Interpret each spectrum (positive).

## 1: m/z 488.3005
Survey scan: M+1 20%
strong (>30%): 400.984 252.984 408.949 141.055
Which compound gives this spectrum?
Tentative composition C28H42NO6+. It comes off at 1006 s. Collision energy 23.

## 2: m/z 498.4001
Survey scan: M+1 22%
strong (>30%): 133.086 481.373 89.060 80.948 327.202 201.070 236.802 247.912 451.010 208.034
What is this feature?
Tentative composition C25H56NO8+. This spectrum alone may not be enough to confirm it. It comes off at 903 s. Collision energy 23.

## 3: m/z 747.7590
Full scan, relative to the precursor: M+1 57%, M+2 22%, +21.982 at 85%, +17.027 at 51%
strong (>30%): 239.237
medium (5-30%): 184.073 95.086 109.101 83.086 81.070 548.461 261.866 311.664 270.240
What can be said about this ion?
Ranked ion formulas (unconfirmed): C50H99O3+ 0.85. The first would be C50H98O3 as [M+H]+. Assuming C50H99O3+: fragment formulas: 239.237 C16H31O+, 109.101 C8H13+, 95.086 C7H11+, 83.086 C6H11+, 81.070 C6H9+. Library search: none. It comes off at 795 s. Collision energy 23.

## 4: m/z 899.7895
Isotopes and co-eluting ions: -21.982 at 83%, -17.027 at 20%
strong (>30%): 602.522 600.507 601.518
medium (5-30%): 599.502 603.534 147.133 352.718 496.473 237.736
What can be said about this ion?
Composition C57H104NO6+; not identified further. The selected precursor is its M+1 isotope peak. It comes off at 855 s. Collision energy 23.

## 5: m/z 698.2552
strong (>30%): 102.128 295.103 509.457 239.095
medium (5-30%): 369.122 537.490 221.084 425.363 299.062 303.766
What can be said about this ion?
No formula scored well. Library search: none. The spectrum may be mixed. It comes off at 783 s. Collision energy 23.

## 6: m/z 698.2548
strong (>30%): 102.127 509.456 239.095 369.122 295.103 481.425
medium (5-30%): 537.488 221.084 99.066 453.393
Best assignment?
No formula scored well. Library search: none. The spectrum may be mixed. It comes off at 878 s. Collision energy 23.

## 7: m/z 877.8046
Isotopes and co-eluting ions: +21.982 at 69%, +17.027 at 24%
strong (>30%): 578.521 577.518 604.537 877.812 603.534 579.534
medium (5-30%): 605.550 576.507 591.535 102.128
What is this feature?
Composition C55H106NO6+; not identified further. Class: Glycerolipids. The selected precursor is its M+1 isotope peak. It comes off at 768 s. Collision energy 23.

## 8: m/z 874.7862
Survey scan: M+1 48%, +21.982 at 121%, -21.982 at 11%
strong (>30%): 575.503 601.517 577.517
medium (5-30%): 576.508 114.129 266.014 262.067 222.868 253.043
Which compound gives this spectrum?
Composition C55H104NO6+; not identified further. It comes off at 1059 s. Collision energy 23.

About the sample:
Organism: Homo sapiens
MS platform: Thermo Orbitrap Exploris 240
Study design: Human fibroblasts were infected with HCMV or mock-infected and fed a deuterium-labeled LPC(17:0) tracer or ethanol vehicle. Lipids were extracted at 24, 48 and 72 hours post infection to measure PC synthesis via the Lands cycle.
This injection: material: cultured fibroblast cells; treatment: mock infection; strain: HFF-hTERT fibroblasts; time: 48 hours post infection; sample source: Primary human fibroblast cells (HFF)
Data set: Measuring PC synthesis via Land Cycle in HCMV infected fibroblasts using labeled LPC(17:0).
